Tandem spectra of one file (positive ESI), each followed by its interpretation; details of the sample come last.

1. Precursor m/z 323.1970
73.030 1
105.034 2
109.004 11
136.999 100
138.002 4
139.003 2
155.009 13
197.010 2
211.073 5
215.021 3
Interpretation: Fragments: 155.009 C3H8O5P+, 136.999 C3H6O4P+. [M+H]+ of C15H31O5P, probably butyl 3-dibutoxyphosphorylpropanoate, CCCCOC(=O)CCP(=O)(OCCCC)OCCCC. It comes off at 6.5 min.
Ranked candidates for C15H31O5P [M+H]+: 0.72 butyl 3-dibutoxyphosphorylpropanoate, CCCCOC(=O)CCP(=O)(OCCCC)OCCCC; 0.28 none of these

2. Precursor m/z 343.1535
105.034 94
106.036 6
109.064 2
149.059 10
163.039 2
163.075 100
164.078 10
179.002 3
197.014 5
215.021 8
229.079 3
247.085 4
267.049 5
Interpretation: Peaks explained: 163.075 C10H11O2+, 149.059 C9H9O2+, 105.034 C7H5O+. Tentatively Di(propylene glycol) dibenzoate, CC(COCC(C)OC(=O)c1ccccc1)OC(=O)c1ccccc1 (C20H22O5, [M+H]+). It comes off at 5.1 min.
Ranked candidates for C20H22O5 [M+H]+: 0.60 Di(propylene glycol) dibenzoate, CC(COCC(C)OC(=O)c1ccccc1)OC(=O)c1ccccc1; 0.11 2-(2-benzoyloxypropoxy)propyl benzoate, CC(COC(=O)c1ccccc1)OCC(C)OC(=O)c1ccccc1; 0.10 3-(3-benzoyloxypropoxy)propyl benzoate, O=C(OCCCOCCCOC(=O)c1ccccc1)c1ccccc1; 0.09 2-(1-benzoyloxypropan-2-yloxy)propyl benzoate, CC(COC(=O)c1ccccc1)OC(C)COC(=O)c1ccccc1; 0.10 none of these

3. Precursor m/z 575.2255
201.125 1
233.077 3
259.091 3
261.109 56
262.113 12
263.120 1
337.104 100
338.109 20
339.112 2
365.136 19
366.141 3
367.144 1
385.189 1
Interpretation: Ion formula probably C31H36NaO9+. It comes off at 5.1 min.

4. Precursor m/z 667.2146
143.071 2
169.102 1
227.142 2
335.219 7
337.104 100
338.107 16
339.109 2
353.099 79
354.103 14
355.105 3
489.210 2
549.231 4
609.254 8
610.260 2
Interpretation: Tentative formulas, best first: C38H35O11+ (91% of fragment height); C36H36NaO11+ (91% of fragment height). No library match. It comes off at 5.2 min.

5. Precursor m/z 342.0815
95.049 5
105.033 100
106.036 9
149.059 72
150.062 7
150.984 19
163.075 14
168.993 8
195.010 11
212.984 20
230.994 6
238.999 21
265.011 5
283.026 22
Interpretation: Reads as calcium adduct ion (CaC17H19N2OCl+). It comes off at 6.0 min.

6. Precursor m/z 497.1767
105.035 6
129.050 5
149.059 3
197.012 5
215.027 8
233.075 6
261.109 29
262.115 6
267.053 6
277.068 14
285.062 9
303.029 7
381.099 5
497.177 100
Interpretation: C25H30NaO9+; most likely C25H30O9 as [M+Na]+. No structure assigned. This scan alone may not settle the call. It comes off at 5.6 min.

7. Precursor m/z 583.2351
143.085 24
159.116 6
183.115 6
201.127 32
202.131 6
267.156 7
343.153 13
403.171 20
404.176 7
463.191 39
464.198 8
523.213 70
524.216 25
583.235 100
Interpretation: Neutral losses: C2H4O2 to 523.213, C6H12O6 to 403.171. Ion formula probably C26H40NaO13+. It comes off at 5.0 min.

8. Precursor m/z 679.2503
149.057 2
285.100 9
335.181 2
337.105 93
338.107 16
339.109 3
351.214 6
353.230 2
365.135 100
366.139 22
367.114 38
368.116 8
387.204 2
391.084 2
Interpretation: Tentative formulas, best first: C29H43O18+ (95% of fragment height). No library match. It comes off at 5.0 min.

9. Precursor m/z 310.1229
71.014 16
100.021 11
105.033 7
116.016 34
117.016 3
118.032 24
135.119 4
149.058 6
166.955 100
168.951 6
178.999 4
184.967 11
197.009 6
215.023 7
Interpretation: Ion formula probably C12H25NO4PS+. It comes off at 5.0 min.
Ranked candidates for C12H24NO4PS [M+H]+: 0.13 CCCCOP(=O)(OCCCC)SC=CC(=O)NC (in silico); 0.87 none of these

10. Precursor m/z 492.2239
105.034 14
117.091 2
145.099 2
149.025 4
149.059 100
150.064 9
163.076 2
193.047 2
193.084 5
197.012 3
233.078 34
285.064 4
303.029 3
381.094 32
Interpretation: C25H34NO9+; most likely C25H30O9 as [M+NH4]+. No structure assigned. Another ion of the same compound would help confirm this. It comes off at 5.7 min.

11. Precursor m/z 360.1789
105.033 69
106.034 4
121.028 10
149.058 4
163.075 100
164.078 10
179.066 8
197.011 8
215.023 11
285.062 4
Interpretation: Tentatively Di(propylene glycol) dibenzoate, CC(COCC(C)OC(=O)c1ccccc1)OC(=O)c1ccccc1 (C20H22O5, [M+NH4]+). It comes off at 5.8 min.
Ranked candidates for C20H22O5 [M+NH4]+: 0.62 Di(propylene glycol) dibenzoate, CC(COCC(C)OC(=O)c1ccccc1)OC(=O)c1ccccc1; 0.14 2-(2-benzoyloxypropoxy)propyl benzoate, CC(COC(=O)c1ccccc1)OCC(C)OC(=O)c1ccccc1; 0.06 2-(1-benzoyloxypropan-2-yloxy)propyl benzoate, CC(COC(=O)c1ccccc1)OC(C)COC(=O)c1ccccc1; 0.04 3-(3-benzoyloxypropoxy)propyl benzoate, O=C(OCCCOCCCOC(=O)c1ccccc1)c1ccccc1; 0.14 none of these

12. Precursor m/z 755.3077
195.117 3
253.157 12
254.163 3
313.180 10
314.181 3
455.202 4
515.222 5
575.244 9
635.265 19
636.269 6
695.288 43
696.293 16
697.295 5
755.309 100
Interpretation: Neutral losses: C2H4O2 to 695.288, C6H12O6 to 575.244. Ion formula probably C34H52NaO17+. It comes off at 5.5 min.

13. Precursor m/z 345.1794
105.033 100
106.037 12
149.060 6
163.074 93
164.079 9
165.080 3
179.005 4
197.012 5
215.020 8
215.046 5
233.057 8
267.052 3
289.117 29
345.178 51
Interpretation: Neutral losses: C4H8 to 289.117. C15H31NaO5P+; most likely C15H31O5P as [M+Na]+. No structure assigned. This scan alone may not settle the call. It comes off at 6.5 min.
Ranked candidates for C15H31O5P [M+Na]+: 0.33 butyl 3-dibutoxyphosphorylpropanoate, CCCCOC(=O)CCP(=O)(OCCCC)OCCCC; 0.05 butyl 2-dibutoxyphosphorylpropanoate, CCCCOC(=O)C(C)P(=O)(OCCCC)OCCCC; 0.62 none of these

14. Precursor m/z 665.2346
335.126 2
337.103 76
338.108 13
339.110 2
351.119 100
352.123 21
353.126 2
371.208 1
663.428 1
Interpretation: Tentative formulas, best first: C28H41O18+ (97% of fragment height). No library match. It comes off at 6.4 min.

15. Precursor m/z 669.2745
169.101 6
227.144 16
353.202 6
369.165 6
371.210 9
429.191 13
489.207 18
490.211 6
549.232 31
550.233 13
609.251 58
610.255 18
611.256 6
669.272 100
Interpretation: Neutral losses: C2H4O2 to 609.251, C6H12O6 to 489.207. C30H46NaO15+; most likely C30H46O15 as [M+Na]+. No structure assigned. This scan alone may not settle the call. It comes off at 5.4 min.

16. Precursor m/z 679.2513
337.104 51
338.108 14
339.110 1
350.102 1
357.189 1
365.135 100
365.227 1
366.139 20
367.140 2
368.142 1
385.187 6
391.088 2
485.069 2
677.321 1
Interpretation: Tentative formulas, best first: C29H43O18+ (94% of fragment height). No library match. It comes off at 5.6 min.

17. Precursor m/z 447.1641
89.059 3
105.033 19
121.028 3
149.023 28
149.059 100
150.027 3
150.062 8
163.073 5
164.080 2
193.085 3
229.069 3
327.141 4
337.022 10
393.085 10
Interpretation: Peaks explained: 327.141 C16H23O7+, 149.059 C9H9O2+, 149.023 C8H5O3+, 105.033 C7H5O+. Ion formula probably C23H27O9+. It comes off at 5.1 min.
Ranked candidates for C23H26O9 [M+H]+: 0.13 O=C(OCCOCCOCCOCCOC(=O)c1ccccc1C(=O)O)c1ccccc1 (in silico); 0.06 O=C(OCCOCCOC(=O)c1ccccc1C(=O)OCCOCCO)c1ccccc1 (in silico); 0.81 none of these

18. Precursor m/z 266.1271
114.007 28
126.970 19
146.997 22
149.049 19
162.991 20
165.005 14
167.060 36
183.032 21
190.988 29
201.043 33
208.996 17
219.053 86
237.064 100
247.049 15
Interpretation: No confident formula. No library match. It comes off at 5.4 min.

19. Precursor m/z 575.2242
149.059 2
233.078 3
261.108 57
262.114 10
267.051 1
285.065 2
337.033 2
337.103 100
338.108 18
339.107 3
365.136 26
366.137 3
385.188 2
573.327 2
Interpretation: Fragments: 337.103 C18H18NaO5+, 261.108 C13H18NaO4+. Ion formula probably C31H36NaO9+. It comes off at 5.5 min.

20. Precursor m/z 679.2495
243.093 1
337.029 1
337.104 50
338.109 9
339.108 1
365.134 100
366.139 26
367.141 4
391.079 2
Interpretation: C38H40NaO10+; most likely C19H20O5 as [2M+Na]+. No structure assigned. Another ion of the same compound would help confirm this. It comes off at 6.5 min.

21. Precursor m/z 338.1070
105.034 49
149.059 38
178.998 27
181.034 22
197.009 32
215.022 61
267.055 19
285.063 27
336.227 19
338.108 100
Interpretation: Ion formula probably C18H18NaO5+. The selected precursor is its M+1 isotope peak. It comes off at 5.2 min.

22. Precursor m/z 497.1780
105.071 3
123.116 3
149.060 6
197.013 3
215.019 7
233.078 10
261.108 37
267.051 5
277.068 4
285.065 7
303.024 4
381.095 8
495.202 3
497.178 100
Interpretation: C25H30NaO9+; most likely C25H30O9 as [M+Na]+. No structure assigned. This scan alone may not settle the call. It comes off at 5.6 min.

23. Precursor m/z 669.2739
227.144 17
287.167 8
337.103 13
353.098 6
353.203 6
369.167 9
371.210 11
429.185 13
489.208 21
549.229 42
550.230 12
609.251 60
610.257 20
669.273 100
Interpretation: Neutral losses: C2H4O2 to 609.251, C6H12O6 to 489.208. C30H46NaO15+; most likely C30H46O15 as [M+Na]+. No structure assigned. This scan alone may not settle the call. It comes off at 5.4 min.

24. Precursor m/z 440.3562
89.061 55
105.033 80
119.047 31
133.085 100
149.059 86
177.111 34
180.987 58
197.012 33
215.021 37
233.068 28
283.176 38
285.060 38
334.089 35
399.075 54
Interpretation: Ion formula probably C22H50NO7+. This scan alone may not settle the call. It comes off at 6.4 min.
Ranked candidates for C22H46O7 [M+NH4]+: 0.29 CCCCCCCCCCOCCOCCOCCOCCOCCOCCO; 0.71 none of these

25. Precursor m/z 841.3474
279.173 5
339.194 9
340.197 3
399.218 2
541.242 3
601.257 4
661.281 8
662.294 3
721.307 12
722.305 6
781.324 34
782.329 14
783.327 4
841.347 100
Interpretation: Neutral losses: C2H4O2 to 781.324, C6H12O6 to 661.281. No confident formula. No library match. It comes off at 5.7 min.

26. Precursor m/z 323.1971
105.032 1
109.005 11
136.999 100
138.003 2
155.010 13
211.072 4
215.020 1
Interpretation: [M+H]+ of C15H31O5P, probably butyl 3-dibutoxyphosphorylpropanoate, CCCCOC(=O)CCP(=O)(OCCCC)OCCCC. Likely class: Organic phosphonic acids and derivatives. It comes off at 6.5 min.
Ranked candidates for C15H31O5P [M+H]+: 0.72 butyl 3-dibutoxyphosphorylpropanoate, CCCCOC(=O)CCP(=O)(OCCCC)OCCCC; 0.28 none of these

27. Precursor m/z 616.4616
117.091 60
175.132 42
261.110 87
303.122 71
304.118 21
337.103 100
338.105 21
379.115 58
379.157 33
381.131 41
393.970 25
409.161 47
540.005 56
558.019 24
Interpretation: Ion formula probably C30H66NO11+. Another ion of the same compound would help confirm this. It comes off at 5.6 min.

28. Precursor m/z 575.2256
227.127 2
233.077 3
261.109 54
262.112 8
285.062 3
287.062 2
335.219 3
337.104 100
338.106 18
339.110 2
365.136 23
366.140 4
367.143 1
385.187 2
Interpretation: Ion formula probably C31H36NaO9+. It comes off at 5.6 min.

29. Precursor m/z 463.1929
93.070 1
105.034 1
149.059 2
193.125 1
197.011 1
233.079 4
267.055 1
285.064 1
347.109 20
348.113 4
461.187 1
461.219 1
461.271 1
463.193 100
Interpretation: Assigned ions: 347.109 C16H20NaO7+, 285.064 C12H13O8+, 105.034 C7H5O+. C22H32NaO9+; most likely C22H32O9 as [M+Na]+. No structure assigned. It comes off at 5.3 min.

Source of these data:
Source: Homo sapiens
Mass spectrometer: maXis
Preparation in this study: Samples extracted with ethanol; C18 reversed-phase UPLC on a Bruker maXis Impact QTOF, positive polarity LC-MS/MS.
Run details: clinical group: healthy late preterm infant; material: oral cavity swab; method: C18 RP-UPLC maXis Impact positive mode
Tags: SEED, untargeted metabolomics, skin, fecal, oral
